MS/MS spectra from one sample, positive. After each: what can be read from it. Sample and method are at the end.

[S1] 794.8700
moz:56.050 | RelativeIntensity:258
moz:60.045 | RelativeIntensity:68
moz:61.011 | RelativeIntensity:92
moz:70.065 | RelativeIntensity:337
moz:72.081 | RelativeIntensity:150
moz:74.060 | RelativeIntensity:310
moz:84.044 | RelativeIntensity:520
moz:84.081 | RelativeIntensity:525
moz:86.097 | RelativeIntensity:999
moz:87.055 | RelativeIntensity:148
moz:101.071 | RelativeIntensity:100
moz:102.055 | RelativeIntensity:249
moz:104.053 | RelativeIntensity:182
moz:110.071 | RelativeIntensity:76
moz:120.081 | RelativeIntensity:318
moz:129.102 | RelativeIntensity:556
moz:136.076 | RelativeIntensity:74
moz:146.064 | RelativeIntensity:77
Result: Small ions: 136.076 C8H10NO+, 129.102 C6H13N2O+, 120.081 C8H10N+, 110.071 C5H8N3+, 102.055 C4H8NO2+, 101.071 C4H9N2O+, 87.055 C3H7N2O+, 86.097 C5H12N+, 84.081 C5H10N+, 84.044 C4H6NO+, 74.060 C3H8NO+, 72.081 C4H10N+, 70.065 C4H8N+, 60.045 C2H6NO+, 56.050 C3H6N+. Possible markers: 120.081 (phenylalanine immonium), 86.097 (leucine or isoleucine immonium), 84.081 (lysine or pipecolate immonium). It comes off at 12.0 min.

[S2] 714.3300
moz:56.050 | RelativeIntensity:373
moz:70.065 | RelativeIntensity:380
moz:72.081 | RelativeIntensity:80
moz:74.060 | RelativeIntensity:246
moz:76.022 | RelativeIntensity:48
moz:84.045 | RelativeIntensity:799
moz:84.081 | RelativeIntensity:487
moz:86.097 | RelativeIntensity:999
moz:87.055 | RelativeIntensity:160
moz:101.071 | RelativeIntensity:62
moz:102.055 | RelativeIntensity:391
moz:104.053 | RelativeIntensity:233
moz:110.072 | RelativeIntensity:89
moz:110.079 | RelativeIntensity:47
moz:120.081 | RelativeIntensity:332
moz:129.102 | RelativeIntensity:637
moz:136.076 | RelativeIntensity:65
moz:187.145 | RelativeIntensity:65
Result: Small ions: 136.076 C8H10NO+, 129.102 C6H13N2O+, 120.081 C8H10N+, 102.055 C4H8NO2+, 101.071 C4H9N2O+, 87.055 C3H7N2O+, 86.097 C5H12N+, 84.081 C5H10N+, 84.045 C4H6NO+, 74.060 C3H8NO+, 72.081 C4H10N+, 70.065 C4H8N+, 56.050 C3H6N+. Possible markers: 120.081 (phenylalanine immonium), 86.097 (leucine or isoleucine immonium), 84.081 (lysine or pipecolate immonium). It comes off at 12.0 min.

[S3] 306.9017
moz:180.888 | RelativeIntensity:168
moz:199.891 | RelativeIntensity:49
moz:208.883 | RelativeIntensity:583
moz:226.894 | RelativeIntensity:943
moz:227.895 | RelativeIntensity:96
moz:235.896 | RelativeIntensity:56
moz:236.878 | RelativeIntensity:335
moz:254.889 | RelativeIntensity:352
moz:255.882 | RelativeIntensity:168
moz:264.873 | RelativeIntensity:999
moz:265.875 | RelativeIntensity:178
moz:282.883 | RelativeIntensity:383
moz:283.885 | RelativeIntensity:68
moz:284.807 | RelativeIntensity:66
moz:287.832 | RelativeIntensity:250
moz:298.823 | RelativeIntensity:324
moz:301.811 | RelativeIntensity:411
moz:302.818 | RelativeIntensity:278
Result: Reads as inorganic or metal-containing ion. It comes off at 12.2 min.

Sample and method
Organism: Mus musculus
MS platform: Q Exactive
Study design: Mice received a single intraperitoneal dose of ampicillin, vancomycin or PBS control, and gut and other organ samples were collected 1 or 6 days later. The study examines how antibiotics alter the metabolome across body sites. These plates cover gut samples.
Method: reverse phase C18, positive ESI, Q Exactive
Extract: methanol-water (1:1)
Material: liver
Study: ABX 3D Mouse Plates 1-16
Keywords: 3DMouse
Repository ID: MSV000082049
